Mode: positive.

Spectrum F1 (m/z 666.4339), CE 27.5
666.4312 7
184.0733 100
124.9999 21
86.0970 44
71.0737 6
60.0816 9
Tentatively the lipid PC 25:1;O2 (C33H64NO10P, [M+H]+).
Peak assignments: 666.4312: C33H65NO10P+ precursor | 184.0733: C5H15NO4P+ | 124.9999: C2H6O4P+ | 86.0970: C5H12N+ | 60.0816: C3H10N+

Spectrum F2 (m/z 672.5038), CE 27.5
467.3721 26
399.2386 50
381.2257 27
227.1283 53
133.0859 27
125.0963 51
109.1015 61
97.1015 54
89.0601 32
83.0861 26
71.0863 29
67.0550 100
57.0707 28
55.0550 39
Tentative composition C37H70NO9+.
Peak assignments: 399.2386: C21H35O7+ | 227.1283: C12H19O4+ | 125.0963: C8H13O+ | 109.1015: C8H13+ | 97.1015: C7H13+ | 83.0861: C6H11+ | 71.0863: C5H11+ | 67.0550: C5H7+ | 57.0707: C4H9+ | 55.0550: C4H7+

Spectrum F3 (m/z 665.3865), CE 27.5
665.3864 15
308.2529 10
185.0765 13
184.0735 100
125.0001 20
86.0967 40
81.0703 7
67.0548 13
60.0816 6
Small ions: 86.0967 C5H12N+, 81.0703 C6H9+, 67.0548 C5H7+.

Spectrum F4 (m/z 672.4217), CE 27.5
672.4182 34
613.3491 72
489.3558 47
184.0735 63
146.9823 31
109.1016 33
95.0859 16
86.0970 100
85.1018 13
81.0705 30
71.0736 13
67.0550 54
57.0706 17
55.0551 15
Ion C33H64NNaO9P+, likely [M+Na]+ of C33H64NO9P; structure open. Class: Glycerophospholipids.
Peak assignments: 672.4182: C33H64NNaO9P+ precursor | 613.3491: C30H55NaO9P+ loss of C3H9N | 489.3558: C28H50NaO5+ | 146.9823: C2H5NaO4P+ | 109.1016: C8H13+ | 95.0859: C7H11+ | 86.0970: C5H12N+ | 85.1018: C6H13+ | 81.0705: C6H9+ | 67.0550: C5H7+ | 57.0706: C4H9+ | 55.0551: C4H7+

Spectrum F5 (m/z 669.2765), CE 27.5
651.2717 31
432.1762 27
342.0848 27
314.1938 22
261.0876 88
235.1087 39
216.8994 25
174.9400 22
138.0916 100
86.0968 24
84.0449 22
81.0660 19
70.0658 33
Ranked ion formulas (unconfirmed): C33H41N4O11+ (score 0.08, explains 74%). Small ions: 138.0916 C8H12NO+, 86.0968 C5H12N+, 84.0449 C4H6NO+, 70.0658 C4H8N+. Commonly read as 86.0968 (leucine or isoleucine immonium), 84.0449 (glutamate or glutamine fragment), 70.0658 (proline immonium), though other structures fit.

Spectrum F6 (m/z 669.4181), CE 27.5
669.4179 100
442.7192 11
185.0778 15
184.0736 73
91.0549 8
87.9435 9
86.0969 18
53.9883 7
Small ions: 91.0549 C7H7+, 86.0969 C5H12N+.

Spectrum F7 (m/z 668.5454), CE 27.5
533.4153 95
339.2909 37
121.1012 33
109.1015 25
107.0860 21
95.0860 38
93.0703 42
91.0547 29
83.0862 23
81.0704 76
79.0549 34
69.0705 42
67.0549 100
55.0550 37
Tentative composition C39H74NO7+.
Peak assignments: 339.2909: C21H39O3+ | 121.1012: C9H13+ | 109.1015: C8H13+ | 107.0860: C8H11+ | 95.0860: C7H11+ | 93.0703: C7H9+ | 91.0547: C7H7+ | 83.0862: C6H11+ | 81.0704: C6H9+ | 79.0549: C6H7+ | 69.0705: C5H9+ | 67.0549: C5H7+ | 55.0550: C4H7+

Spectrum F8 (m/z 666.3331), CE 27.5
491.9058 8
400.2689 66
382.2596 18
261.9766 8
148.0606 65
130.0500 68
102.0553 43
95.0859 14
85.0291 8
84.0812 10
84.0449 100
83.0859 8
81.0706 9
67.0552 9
Small ions: 148.0606 C5H10NO4+, 130.0500 C5H8NO3+, 102.0553 C4H8NO2+, 95.0859 C7H11+, 85.0291 C4H5O2+, 84.0812 C5H10N+, 84.0449 C4H6NO+, 83.0859 C6H11+. Commonly read as 84.0449 (glutamate or glutamine fragment), though other structures fit.

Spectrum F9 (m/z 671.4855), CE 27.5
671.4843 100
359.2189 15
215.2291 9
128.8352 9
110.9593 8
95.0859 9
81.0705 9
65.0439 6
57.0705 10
Ion C39H68NaO7+, likely [M+Na]+ of C39H68O7; structure open.
Peak assignments: 671.4843: C39H68NaO7+ precursor | 359.2189: C20H32NaO4+ | 95.0859: C7H11+ | 81.0705: C6H9+ | 57.0705: C4H9+
Possible structures for C39H68O7 [M+Na]+ (probability): Uvaricin, CCCCCCCCCCC(OC(C)=O)C1CCC(C2CCC(C(O)CCCCCCCCCCCCC3=CC(C)OC3=O)O2)O1 (49%) | other (51%)

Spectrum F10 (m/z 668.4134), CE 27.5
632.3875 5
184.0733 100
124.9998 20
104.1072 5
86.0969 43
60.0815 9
Ranked ion formulas (unconfirmed): C32H63NO11P+ (score 0.52, explains 68%); C37H59NNaO8+ (score 0.33, explains 68%); C34H63KNO9+ (score 0.15, explains 68%). Top candidate: [M+H]+ of C32H62NO11P. Assuming C32H63NO11P+: fragments: 184.0733 C5H15NO4P+, 124.9998 C2H6O4P+, 104.1072 C5H14NO+, 86.0969 C5H12N+, 60.0815 C3H10N+.

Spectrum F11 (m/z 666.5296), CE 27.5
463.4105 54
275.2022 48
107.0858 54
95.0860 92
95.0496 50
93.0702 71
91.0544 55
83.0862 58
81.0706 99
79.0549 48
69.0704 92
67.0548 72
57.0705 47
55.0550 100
Tentative composition C39H72NO7+.
Peak assignments: 107.0858: C8H11+ | 95.0860: C7H11+ | 95.0496: C6H7O+ | 93.0702: C7H9+ | 91.0544: C7H7+ | 83.0862: C6H11+ | 81.0706: C6H9+ | 79.0549: C6H7+ | 69.0704: C5H9+ | 67.0548: C5H7+ | 57.0705: C4H9+ | 55.0550: C4H7+

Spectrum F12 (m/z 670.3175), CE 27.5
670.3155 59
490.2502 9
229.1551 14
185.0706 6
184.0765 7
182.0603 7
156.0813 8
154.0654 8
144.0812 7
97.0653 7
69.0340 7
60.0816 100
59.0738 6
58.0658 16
Small ions: 156.0813 C11H10N+, 144.0812 C10H10N+, 97.0653 C6H9O+, 69.0340 C4H5O+.

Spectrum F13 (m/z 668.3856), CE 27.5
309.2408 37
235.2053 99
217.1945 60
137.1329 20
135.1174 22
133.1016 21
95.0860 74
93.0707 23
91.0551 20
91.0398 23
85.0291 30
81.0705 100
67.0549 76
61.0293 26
Tentative composition C31H58NO14+.
Peak assignments: 235.2053: C16H27O+ | 137.1329: C10H17+ | 135.1174: C10H15+ | 133.1016: C10H13+ | 95.0860: C7H11+ | 93.0707: C7H9+ | 91.0551: C7H7+ | 91.0398: C3H7O3+ | 85.0291: C4H5O2+ | 81.0705: C6H9+ | 67.0549: C5H7+ | 61.0293: C2H5O2+

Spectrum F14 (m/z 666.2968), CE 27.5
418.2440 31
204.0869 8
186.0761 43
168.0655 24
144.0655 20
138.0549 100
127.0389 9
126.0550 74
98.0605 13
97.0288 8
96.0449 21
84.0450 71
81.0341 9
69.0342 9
Ion C29H48NO16+, likely [M+H]+ of C29H47NO16; structure open. Class: Organooxygen compounds.
Peak assignments: 418.2440: C20H36NO8+ | 204.0869: C8H14NO5+ | 186.0761: C8H12NO4+ | 168.0655: C8H10NO3+ | 144.0655: C6H10NO3+ | 138.0549: C7H8NO2+ | 127.0389: C6H7O3+ | 126.0550: C6H8NO2+ | 98.0605: C5H8NO+ | 97.0288: C5H5O2+ | 96.0449: C5H6NO+ | 84.0450: C4H6NO+ | 81.0341: C5H5O+ | 69.0342: C4H5O+

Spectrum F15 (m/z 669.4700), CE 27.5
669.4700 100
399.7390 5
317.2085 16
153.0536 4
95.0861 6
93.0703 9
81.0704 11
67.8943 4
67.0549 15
Small ions: 95.0861 C7H11+, 93.0703 C7H9+, 81.0704 C6H9+.

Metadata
Species named by the depositors: Physcomitrium patens
MS platform: Q Exactive
Project: Reference metabolome of Physcomitrium patens, several tissues, redundant spectra removed
